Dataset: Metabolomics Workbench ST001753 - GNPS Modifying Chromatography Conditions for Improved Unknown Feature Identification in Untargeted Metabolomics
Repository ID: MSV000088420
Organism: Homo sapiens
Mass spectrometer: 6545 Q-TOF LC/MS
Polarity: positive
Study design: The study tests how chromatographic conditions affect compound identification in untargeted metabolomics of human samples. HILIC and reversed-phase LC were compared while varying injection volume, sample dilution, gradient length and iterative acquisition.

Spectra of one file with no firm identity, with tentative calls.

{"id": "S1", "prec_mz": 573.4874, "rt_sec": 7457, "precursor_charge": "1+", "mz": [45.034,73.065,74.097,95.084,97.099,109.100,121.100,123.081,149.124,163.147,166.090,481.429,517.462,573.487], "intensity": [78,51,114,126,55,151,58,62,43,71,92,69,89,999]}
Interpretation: Best ion formula, uncertain: C37H65O4+. Estimated probability 0.54.
Peak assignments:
45.034 = C2H5O+
73.065 = C4H9O+
95.084 = C7H11+
109.100 = C8H13+
121.100 = C9H13+
123.081 = C8H11O+
163.147 = C12H19+
517.462 = C34H61O3+ loss of C3H4O
573.487 = precursor

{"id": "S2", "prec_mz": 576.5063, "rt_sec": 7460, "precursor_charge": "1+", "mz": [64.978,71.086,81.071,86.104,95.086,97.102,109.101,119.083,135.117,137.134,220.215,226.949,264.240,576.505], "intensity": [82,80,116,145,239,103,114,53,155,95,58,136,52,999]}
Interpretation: Small ions: 135.117 C10H15+, 109.101 C8H13+, 97.102 C7H13+, 95.086 C7H11+, 71.086 C5H11+. No confident formula. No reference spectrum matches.

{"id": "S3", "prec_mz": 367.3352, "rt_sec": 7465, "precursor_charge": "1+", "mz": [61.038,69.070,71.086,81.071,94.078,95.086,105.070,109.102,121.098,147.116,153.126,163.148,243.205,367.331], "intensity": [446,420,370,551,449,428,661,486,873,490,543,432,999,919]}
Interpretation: Small ions: 163.148 C12H19+, 109.102 C8H13+, 105.070 C8H9+, 95.086 C7H11+, 81.071 C6H9+, 71.086 C5H11+, 69.070 C5H9+. No confident formula. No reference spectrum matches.

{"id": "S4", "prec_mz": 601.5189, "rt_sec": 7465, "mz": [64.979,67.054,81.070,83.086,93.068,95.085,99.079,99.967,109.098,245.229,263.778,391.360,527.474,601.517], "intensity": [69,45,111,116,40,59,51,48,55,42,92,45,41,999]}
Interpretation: Best ion formula, uncertain: C39H69O4+.

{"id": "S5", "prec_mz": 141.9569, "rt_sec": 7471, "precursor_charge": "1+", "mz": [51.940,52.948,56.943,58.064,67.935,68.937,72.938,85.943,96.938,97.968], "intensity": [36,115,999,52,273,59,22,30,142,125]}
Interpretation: Reads as inorganic or metal-containing ion. Estimated probability 0.80.

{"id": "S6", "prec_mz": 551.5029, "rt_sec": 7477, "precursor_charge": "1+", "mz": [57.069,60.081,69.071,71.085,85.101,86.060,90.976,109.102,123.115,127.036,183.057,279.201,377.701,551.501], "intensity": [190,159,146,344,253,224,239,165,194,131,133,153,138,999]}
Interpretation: Best ion formula, uncertain: C35H67O4+.

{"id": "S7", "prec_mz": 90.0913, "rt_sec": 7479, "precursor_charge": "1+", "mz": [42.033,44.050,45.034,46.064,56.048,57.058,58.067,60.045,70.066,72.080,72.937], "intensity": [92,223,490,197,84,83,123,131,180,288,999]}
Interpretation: Ion C4H12NO+, likely [M+H]+ of C4H11NO; structure open. Likely class: Organonitrogen compounds. Estimated probability 0.97.
Peak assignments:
42.033 = C2H4N+ loss of C2H8O
44.050 = C2H6N+ loss of C2H6O
45.034 = C2H5O+ loss of C2H7N
46.064 = C2H8N+ loss of C2H4O
56.048 = C3H6N+ loss of CH6O
60.045 = C2H6NO+ loss of C2H6
72.080 = C4H10N+ loss of H2O
Structure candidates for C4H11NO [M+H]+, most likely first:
2-(ethylamino)ethanol, CCNCCO, p=0.34
Dimethylethanolamine, CN(C)CCO, p=0.19
other, p=0.47

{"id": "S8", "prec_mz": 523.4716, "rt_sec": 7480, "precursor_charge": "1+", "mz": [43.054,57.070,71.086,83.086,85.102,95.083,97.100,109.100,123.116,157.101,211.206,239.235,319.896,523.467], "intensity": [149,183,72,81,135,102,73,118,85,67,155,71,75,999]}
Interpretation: Best ion formula, uncertain: C33H63O4+. Estimated probability 0.89.
Peak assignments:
43.054 = C3H7+
57.070 = C4H9+
71.086 = C5H11+
83.086 = C6H11+
85.102 = C6H13+
123.116 = C9H15+
157.101 = C12H13+
211.206 = C14H27O+
239.235 = C16H31O+
523.467 = precursor

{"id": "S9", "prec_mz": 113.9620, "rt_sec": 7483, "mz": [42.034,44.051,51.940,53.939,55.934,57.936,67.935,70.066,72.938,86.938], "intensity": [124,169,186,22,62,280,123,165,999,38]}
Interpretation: Reads as inorganic or metal-containing ion. Estimated probability 0.80.

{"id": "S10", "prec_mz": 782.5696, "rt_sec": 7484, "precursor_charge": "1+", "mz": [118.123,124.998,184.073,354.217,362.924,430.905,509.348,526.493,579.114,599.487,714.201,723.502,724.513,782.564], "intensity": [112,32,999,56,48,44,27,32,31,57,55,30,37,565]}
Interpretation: Ion C44H81NO8P+, likely [M+H]+ of C44H80NO8P; structure open. Estimated probability 0.74.
Peak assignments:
118.123 = C6H16NO+
184.073 = C5H15NO4P+
354.217 = C19H33NO3P+
782.564 = precursor

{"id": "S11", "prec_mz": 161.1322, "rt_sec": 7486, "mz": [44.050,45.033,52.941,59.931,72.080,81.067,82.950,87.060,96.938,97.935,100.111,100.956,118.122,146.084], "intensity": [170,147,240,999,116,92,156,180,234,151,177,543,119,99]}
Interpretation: No confident formula. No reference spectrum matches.

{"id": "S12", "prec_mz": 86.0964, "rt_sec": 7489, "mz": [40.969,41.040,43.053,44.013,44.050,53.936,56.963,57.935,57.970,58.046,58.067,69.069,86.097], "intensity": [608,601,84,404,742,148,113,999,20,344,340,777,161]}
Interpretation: Losses from the precursor: NH3 to 69.069, C3H6 to 44.050. Small ions: 69.069 C5H9+, 44.050 C2H6N+, 43.053 C3H7+. No confident formula. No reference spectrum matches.

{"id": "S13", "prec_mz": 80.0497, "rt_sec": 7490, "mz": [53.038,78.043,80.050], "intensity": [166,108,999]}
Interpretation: The ion is C5H6N+. Estimated probability 0.99.
Peak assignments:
53.038 = C4H5+ loss of HCN

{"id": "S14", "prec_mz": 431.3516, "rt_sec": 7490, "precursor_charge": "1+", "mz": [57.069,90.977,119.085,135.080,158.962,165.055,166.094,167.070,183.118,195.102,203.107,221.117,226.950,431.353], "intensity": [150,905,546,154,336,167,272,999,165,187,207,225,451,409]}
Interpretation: Best ion formula, uncertain: C28H47O3+. Estimated probability 0.56.
Peak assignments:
57.069 = C4H9+
119.085 = C9H11+
135.080 = C9H11O+
165.055 = C9H9O3+
167.070 = C9H11O3+
195.102 = C11H15O3+
203.107 = C13H15O2+
221.117 = C13H17O3+
431.353 = precursor

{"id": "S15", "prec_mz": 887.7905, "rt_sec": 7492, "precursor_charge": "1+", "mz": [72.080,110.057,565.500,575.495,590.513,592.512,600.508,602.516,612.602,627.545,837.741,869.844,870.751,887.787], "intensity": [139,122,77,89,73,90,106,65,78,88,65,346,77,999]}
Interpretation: Small ions: 72.080 C4H10N+. No confident formula. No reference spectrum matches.
